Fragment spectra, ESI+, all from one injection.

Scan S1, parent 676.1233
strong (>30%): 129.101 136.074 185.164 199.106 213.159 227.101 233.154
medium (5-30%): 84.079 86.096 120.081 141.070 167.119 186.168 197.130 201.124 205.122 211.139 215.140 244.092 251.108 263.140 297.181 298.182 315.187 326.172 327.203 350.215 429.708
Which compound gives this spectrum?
Small ions: 167.119 C9H15N2O+, 141.070 C11H9+, 86.096 C5H12N+. Possible markers: 86.096 (leucine or isoleucine immonium). No formula scored well. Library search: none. Retention 342 s.

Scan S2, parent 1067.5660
strong (>30%): 230.113 659.372 806.441 1067.564 [C51H87O23+ precursor]
medium (5-30%): 169.095 231.117 253.195 [C19H25+] 344.161 362.172 383.331 [C27H43O+] 433.207 [C20H33O10+] 457.277 475.258 476.252 500.283 518.297 528.280 546.292 547.298 588.339 631.379 [C36H55O9+] 641.358 660.379 778.452 807.451 [C36H71O19+] 952.512 953.014 953.509
Which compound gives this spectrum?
Likely formula C51H86O23 ([M+H]+, ion C51H87O23+). Likely class: Steroids and steroid derivatives. A better scan would help confirm this. (p = 0.75). Retention 342 s.

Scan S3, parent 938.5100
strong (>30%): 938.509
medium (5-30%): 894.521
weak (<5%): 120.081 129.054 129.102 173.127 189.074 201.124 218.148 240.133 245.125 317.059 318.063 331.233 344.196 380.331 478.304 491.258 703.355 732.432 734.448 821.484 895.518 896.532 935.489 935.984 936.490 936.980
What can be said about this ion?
Tentative composition C48H76NO17+. Retention 358 s.

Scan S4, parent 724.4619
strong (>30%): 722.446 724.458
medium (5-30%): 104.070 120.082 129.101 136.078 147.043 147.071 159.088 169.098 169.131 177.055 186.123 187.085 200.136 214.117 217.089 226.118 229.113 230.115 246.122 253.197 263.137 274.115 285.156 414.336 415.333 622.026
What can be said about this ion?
Small ions: 104.070 C4H10NO2+. No formula scored well. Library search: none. Retention 339 s.

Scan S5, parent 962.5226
strong (>30%): 401.205 514.223 613.302 714.351 868.504 869.504 870.502 962.522 [C42H76N9O14S+ precursor]
medium (5-30%): 126.053 143.123 201.122 215.135 231.115 231.167 269.185 317.064 402.198 417.335 518.252 530.274 583.306 584.307 603.310 631.311 733.357 813.405 814.417 888.452 [C38H66N9O13S+ (C4H10O lost)]
What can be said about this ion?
Likely formula C42H75N9O14S ([M+H]+, ion C42H76N9O14S+). A better scan would help confirm this. (p = 0.74). Retention 343 s.

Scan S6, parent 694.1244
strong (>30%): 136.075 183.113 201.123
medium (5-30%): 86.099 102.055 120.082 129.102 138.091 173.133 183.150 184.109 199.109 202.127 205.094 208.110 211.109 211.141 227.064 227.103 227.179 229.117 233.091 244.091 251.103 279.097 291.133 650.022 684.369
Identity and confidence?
Small ions: 173.133 C13H17+, 102.055 C4H8NO2+. No formula scored well. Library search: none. Retention 343 s.

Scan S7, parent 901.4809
strong (>30%): 253.195 [C19H25+] 271.205 [C19H27O+]
medium (5-30%): 97.027 [C5H5O2+] 127.038 [C6H7O3+] 145.048 [C6H9O4+] 157.101 [C12H13+] 163.060 [C6H11O5+] 167.107 [C10H15O2+] 213.161 254.198 255.208 272.208 283.241 [C21H31+] 379.298 [C27H39O+] 397.308 [C27H41O2+] 398.314 415.318 [C27H43O3+] 433.258 [C25H37O6+] 577.371 [C33H53O8+] 578.378 595.307 [C31H47O11+] 739.423 [C39H63O13+ (C6H10O5 lost)] 740.425 741.429 898.515 899.515 901.479 [C45H73O18+ precursor]
weak (<5%): 85.029 [C4H5O2+]
What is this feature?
Tentatively CC(CCC1(O)OC2CC3C4CC=C5CC(OC6OC(CO)C(OC7OC(CO)C(O)C(O)C7O)C(O)C6O)CCC5(C)C4CCC3(C)C2C1C)COC1OC(CO)C(O)C(O)C1O or a related isomer (C45H74O19, [M+H-H2O]+). Likely class: Steroids and steroid derivatives. (p = 0.52). Retention 341 s.
Candidates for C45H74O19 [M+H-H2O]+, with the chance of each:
- CC(CCC1(O)OC2CC3C4CC=C5CC(OC6OC(CO)C(O)C(O)C6OC6OC(CO)C(O)C(O)C6O)CCC5(C)C4CCC3(C)C2C1C)COC1OC(CO)C(O)C(O)C1O, p=0.04
- Melongoside O, CC(CCC1(O)OC2CC3C4CC=C5CC(OC6OC(CO)C(O)C(OC7OC(CO)C(O)C(O)C7O)C6O)CCC5(C)C4CCC3(C)C2C1C)COC1OC(CO)C(O)C(O)C1O, p=0.04
- CC(CCC1(O)OC2CC3C4CC=C5CC(OC6OC(CO)C(OC7OC(CO)C(O)C(O)C7O)C(O)C6O)CCC5(C)C4CCC3(C)C2C1C)COC1OC(CO)C(O)C(O)C1O, p=0.04
- something else, p=0.88

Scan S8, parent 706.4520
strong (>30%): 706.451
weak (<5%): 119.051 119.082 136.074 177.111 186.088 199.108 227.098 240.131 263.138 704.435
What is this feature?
Tentative composition C39H64NO10+. A better scan would help confirm this. Retention 349 s.

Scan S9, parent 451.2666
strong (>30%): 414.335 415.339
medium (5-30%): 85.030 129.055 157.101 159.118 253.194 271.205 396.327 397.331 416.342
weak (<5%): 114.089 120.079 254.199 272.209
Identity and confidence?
Tentative composition C21H35N6O5+. This spectrum alone may not be enough to confirm it. Some main peaks are unassigned, so the spectrum may be mixed. Retention 340 s.

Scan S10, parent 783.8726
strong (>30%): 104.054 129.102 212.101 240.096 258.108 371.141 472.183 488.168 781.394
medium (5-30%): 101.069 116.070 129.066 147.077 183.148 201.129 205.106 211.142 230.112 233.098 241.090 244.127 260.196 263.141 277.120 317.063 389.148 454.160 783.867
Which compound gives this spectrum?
Small ions: 116.070 C5H10NO2+. No formula scored well. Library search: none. Retention 342 s.

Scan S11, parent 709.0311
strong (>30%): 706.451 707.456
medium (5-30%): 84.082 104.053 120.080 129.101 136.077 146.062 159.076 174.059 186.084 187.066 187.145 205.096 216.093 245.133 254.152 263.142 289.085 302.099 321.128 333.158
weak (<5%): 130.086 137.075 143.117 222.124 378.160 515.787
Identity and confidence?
Small ions: 136.077 C8H10NO+, 84.082 C5H10N+. No formula scored well. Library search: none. Retention 353 s.

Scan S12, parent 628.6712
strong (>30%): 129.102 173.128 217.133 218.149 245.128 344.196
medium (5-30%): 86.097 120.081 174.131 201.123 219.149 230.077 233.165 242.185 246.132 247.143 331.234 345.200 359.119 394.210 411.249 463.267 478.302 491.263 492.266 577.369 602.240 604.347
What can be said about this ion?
Small ions: 86.097 C5H12N+. No formula scored well. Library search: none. Retention 355 s.

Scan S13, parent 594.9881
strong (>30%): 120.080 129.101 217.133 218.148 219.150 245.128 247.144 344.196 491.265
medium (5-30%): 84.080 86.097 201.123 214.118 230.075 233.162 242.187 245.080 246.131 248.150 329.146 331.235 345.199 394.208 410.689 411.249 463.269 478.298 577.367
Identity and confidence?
Small ions: 86.097 C5H12N+, 84.080 C5H10N+. Possible markers: 86.097 (leucine or isoleucine immonium), 84.080 (lysine or pipecolate immonium). No formula scored well. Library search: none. Retention 357 s.

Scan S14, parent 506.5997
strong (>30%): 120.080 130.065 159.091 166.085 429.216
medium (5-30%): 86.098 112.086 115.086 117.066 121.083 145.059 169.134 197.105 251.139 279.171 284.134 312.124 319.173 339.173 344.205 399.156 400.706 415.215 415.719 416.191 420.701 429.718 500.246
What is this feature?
Small ions: 115.086 C5H11N2O+. No formula scored well. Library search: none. Retention 340 s.

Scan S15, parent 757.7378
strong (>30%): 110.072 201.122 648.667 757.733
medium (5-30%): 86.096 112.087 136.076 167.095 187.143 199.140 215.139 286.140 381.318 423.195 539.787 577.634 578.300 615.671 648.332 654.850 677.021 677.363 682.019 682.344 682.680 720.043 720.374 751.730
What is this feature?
Small ions: 86.096 C5H12N+. Possible markers: 86.096 (leucine or isoleucine immonium). Tentative formulas, best first: C46H97N2O5+, score 0.09. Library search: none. Retention 357 s.

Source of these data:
Species: Solanum tuberosum
Instrument: maXis Impact
Preparation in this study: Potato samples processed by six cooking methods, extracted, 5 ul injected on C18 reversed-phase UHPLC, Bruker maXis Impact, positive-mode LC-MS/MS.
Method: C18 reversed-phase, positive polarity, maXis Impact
Flesh color: Purple
Treatment: Baked
Material: potato tuber
Strain: Purple Majesty
Project: Potato Metabolites - C18-LC-MS/MS - Positive Polarity
Tags: Potato metabolites
